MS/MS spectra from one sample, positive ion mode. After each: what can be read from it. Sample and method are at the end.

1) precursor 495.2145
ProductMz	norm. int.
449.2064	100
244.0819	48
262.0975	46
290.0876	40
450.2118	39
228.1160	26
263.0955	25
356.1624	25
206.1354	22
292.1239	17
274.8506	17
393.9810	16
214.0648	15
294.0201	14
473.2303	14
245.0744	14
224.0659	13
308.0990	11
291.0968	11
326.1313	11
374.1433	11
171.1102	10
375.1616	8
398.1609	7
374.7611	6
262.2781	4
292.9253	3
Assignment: Neutral losses: CH2O2 to 449.2064. Ranked ion formulas (unconfirmed): C24H35N2O7S+ (88% of fragment height). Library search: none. RT 1.0 min.

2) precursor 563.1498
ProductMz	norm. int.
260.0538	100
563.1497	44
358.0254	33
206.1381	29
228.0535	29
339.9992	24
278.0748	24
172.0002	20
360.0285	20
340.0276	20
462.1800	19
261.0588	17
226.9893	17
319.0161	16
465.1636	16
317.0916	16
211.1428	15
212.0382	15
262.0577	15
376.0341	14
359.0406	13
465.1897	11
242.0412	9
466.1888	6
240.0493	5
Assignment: Ranked ion formulas (unconfirmed): C25H27N2O13+ (95% of fragment height). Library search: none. RT 1.0 min.

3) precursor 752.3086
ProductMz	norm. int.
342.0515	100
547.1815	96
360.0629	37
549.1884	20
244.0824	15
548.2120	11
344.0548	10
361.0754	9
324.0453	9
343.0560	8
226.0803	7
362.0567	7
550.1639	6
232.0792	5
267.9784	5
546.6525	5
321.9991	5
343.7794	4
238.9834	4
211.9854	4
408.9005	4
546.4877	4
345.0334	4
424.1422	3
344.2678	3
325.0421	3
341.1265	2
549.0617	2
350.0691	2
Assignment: Ranked ion formulas (unconfirmed): C29H55NO19P+ (94% of fragment height). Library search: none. RT 1.0 min.

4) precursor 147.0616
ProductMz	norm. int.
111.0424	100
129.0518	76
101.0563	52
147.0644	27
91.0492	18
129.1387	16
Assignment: Neutral losses: H2O to 129.0518, CH2O2 to 101.0563. Formula: undetermined. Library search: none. RT 1.2 min.

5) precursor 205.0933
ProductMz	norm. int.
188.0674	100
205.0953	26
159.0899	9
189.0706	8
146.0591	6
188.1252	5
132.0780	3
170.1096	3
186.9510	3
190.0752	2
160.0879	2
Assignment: Best ion formula, uncertain: C6H13N4O4+. Possibly formed in the source. Estimated probability 0.68. RT 1.3 min.
Fragment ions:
- 188.0674 = C6H10N3O4+ (NH3 lost)

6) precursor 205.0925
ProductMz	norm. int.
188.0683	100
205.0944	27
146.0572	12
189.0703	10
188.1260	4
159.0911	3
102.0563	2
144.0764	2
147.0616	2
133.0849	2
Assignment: Ranked ion formulas (unconfirmed): C9H12F3N2+ (32% of fragment height). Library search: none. RT 1.3 min.

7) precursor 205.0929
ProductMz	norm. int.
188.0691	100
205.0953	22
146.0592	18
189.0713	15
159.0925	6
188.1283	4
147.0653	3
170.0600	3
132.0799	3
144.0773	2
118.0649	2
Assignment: Ranked ion formulas (unconfirmed): C9H12F3N2+ (28% of fragment height). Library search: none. RT 1.4 min.

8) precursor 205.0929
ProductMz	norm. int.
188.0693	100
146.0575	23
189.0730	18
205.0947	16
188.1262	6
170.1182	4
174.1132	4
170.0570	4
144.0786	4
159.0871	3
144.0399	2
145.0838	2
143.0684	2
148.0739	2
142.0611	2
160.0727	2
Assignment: Ranked ion formulas (unconfirmed): C9H12F3N2+ (35% of fragment height); C9H14N2NaO2+ (56% of fragment height). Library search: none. RT 1.5 min.

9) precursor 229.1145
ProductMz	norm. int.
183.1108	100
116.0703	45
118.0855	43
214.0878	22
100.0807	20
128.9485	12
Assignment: Neutral losses: CH2O2 to 183.1108. Low-mass fragments fit 118.0855 C5H12NO2+, 116.0703 C5H10NO2+. Formula: undetermined. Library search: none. RT 1.5 min.

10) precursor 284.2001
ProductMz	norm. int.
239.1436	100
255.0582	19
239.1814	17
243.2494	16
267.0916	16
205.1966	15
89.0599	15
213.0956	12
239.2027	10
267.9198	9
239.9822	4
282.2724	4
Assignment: Neutral losses: C2H7N to 239.1436. Ranked ion formulas (unconfirmed): C19H26NO+ (38% of fragment height). Top candidate: [M+H]+ of C19H25NO. Under C19H26NO+: fragment formulas: 239.1814 C18H23+, 239.1436 C17H19O+. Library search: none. RT 1.7 min.

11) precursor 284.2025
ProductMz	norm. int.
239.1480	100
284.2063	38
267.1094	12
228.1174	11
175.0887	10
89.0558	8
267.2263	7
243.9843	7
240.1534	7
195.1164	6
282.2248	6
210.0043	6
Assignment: Ranked ion formulas (unconfirmed): C16H30NOS+ (33% of fragment height). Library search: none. RT 1.8 min.

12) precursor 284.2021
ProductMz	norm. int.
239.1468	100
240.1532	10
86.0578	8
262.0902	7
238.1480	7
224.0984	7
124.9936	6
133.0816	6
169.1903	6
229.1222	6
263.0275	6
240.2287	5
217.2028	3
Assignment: Ranked ion formulas (unconfirmed): C16H30NOS+ (38% of fragment height). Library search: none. RT 1.8 min.

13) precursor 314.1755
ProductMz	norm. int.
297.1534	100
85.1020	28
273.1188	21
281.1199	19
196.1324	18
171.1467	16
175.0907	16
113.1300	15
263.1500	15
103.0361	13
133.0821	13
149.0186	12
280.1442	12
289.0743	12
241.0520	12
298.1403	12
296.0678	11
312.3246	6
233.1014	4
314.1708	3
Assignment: Best ion formula, uncertain: C19H24NO3+. A better scan would help confirm this. RT 1.8 min.

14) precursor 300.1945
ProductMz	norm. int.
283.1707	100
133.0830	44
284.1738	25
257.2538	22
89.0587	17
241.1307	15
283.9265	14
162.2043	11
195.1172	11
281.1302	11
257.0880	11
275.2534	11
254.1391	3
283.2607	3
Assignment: [M+NH4]+ of C19H22O2; a weak lead is Miltirone, CC(C)C1=Cc2ccc3c(c2C(=O)C1=O)CCCC3(C)C or something close to it. Some main peaks are unassigned, so the spectrum may be mixed. RT 1.9 min.

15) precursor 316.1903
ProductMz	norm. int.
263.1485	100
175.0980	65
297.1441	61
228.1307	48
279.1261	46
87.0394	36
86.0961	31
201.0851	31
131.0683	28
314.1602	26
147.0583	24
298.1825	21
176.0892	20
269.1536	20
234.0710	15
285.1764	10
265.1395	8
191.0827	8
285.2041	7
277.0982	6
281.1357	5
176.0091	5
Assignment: Best ion formula, uncertain: C19H26NO3+. A better scan would help confirm this. RT 1.9 min.

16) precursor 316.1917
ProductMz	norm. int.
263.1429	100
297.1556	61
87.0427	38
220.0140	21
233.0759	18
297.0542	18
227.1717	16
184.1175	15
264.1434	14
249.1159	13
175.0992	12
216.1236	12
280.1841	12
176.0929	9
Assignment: Best ion formula, uncertain: C19H26NO3+. A better scan would help confirm this. RT 2.0 min.

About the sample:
Organism: Homo sapiens
Mass spectrometer: maXis
Preparation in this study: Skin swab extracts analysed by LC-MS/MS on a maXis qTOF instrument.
Material: skin swab extract
Title: skin swabs
Tags: skin swabs, lesions
MassIVE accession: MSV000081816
